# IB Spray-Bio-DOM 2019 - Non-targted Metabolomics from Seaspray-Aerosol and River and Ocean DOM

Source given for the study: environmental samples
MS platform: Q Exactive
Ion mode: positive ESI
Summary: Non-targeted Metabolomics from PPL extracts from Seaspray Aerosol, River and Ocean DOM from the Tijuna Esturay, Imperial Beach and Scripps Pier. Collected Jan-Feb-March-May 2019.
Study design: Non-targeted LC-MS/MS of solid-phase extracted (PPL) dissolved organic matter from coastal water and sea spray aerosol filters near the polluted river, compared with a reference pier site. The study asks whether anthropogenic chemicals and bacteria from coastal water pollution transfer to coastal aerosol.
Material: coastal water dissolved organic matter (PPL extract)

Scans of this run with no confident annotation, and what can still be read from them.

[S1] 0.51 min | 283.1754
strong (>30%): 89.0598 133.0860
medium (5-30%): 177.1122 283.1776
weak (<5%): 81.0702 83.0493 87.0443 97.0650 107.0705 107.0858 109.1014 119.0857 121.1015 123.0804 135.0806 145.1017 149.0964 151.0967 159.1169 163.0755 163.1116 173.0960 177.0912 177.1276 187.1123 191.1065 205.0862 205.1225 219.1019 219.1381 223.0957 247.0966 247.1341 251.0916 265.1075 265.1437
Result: Tentatively Hexaethylene glycol, OCCOCCOCCOCCOCCOCCO (C12H26O7, [M+H]+). (p = 0.67).
Possible structures for C12H26O7 [M+H]+ (probability): Hexaethylene glycol, OCCOCCOCCOCCOCCOCCO, p=0.67 | not listed, p=0.33
Annotated peaks: 283.1776: C12H27O7+ precursor | 177.1122: C8H17O4+ | 133.0860: C6H13O3+ | 89.0598: C4H9O2+

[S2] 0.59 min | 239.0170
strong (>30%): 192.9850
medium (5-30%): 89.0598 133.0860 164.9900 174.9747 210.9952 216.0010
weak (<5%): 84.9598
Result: Reads as calcium adduct ion (CaC8H11N2O2S+). (p = 0.56)

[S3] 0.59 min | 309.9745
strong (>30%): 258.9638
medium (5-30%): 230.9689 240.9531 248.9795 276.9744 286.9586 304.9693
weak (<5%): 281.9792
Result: Reads as inorganic or metal-containing ion. (p = 0.80)

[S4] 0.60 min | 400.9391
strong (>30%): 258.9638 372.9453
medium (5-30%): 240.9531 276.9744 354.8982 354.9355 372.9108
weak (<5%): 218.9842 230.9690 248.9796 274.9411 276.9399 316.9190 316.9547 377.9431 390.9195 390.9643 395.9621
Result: Reads as inorganic or metal-containing ion. (p = 0.80)

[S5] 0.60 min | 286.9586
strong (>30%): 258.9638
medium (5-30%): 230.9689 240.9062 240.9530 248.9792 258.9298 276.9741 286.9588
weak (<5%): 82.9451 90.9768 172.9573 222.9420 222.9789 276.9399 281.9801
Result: Reads as inorganic or metal-containing ion. (p = 0.80)

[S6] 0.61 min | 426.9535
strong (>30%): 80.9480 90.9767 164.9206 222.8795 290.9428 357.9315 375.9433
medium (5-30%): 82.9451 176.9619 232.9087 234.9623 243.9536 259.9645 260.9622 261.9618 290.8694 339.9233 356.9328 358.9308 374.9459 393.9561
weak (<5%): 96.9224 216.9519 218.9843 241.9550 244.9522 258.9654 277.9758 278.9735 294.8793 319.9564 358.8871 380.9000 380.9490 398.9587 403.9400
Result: Reads as inorganic or metal-containing ion. (p = 0.80)

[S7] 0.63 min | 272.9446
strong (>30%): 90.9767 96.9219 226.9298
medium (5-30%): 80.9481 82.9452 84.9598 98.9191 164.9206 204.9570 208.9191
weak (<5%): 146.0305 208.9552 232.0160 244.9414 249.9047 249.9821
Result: Reads as inorganic or metal-containing ion. (p = 0.80)

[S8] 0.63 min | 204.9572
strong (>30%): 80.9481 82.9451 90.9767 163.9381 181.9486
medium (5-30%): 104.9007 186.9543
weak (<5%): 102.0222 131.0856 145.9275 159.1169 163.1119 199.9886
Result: Reads as inorganic or metal-containing ion. (p = 0.80)

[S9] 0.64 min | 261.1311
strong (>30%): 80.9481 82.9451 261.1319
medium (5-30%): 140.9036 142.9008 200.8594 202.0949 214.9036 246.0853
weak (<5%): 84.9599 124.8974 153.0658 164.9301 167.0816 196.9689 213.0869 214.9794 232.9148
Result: Reads as inorganic or metal-containing ion. (p = 0.80)

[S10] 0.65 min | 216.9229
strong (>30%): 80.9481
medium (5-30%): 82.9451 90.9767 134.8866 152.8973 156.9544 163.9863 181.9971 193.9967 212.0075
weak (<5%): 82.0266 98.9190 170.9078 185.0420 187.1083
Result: Reads as inorganic or metal-containing ion. (p = 0.80)

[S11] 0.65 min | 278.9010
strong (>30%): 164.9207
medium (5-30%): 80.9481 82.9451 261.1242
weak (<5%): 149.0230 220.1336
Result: Reads as inorganic or metal-containing ion. (p = 0.80)

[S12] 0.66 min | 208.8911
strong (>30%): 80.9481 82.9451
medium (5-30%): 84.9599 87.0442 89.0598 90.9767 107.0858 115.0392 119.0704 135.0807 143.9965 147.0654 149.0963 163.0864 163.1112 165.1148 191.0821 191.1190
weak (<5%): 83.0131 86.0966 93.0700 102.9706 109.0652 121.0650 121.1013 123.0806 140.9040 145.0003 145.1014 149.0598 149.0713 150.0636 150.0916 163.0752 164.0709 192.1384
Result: Reads as inorganic or metal-containing ion. (p = 0.80)

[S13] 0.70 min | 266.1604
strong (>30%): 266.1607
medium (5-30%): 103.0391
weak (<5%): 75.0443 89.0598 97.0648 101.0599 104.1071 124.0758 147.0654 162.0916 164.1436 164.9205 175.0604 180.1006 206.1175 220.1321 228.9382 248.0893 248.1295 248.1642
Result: Mass differences fit C6H10O5 to 104.1071. Small ions: 147.0654 C6H11O4+, 104.1071 C5H14NO+, 103.0391 C4H7O3+, 101.0599 C5H9O2+, 75.0443 C3H7O2+. Commonly read as 104.1071 (choline), though other structures fit. Ranked ion formulas (unconfirmed): C11H24NO6+ (55% of fragment height). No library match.

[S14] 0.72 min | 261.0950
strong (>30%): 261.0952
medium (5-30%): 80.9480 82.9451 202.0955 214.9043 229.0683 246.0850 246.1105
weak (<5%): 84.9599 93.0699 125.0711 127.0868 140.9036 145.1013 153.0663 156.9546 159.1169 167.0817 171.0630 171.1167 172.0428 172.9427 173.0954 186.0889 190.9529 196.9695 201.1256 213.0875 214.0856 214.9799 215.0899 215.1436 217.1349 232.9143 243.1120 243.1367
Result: Mass differences fit CH4O to 229.0683, CH2O2 to 215.0899. Small ions: 171.1167 C13H15+, 167.0817 C8H11N2O2+, 159.1169 C12H15+, 153.0663 C7H9N2O2+, 145.1013 C11H13+, 127.0868 C6H11N2O+, 125.0711 C6H9N2O+, 93.0699 C7H9+. Formula: undetermined. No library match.

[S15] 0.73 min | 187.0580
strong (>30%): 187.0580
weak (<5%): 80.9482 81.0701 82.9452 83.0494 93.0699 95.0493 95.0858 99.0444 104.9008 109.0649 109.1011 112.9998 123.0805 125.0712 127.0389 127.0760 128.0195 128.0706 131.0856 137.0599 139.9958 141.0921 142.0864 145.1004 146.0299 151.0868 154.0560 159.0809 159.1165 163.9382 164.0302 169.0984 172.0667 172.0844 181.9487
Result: Formula: undetermined. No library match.

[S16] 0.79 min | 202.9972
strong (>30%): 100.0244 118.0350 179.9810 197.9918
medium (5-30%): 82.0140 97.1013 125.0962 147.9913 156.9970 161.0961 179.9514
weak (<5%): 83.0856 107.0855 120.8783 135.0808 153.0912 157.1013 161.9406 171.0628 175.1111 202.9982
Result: Formula: undetermined. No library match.
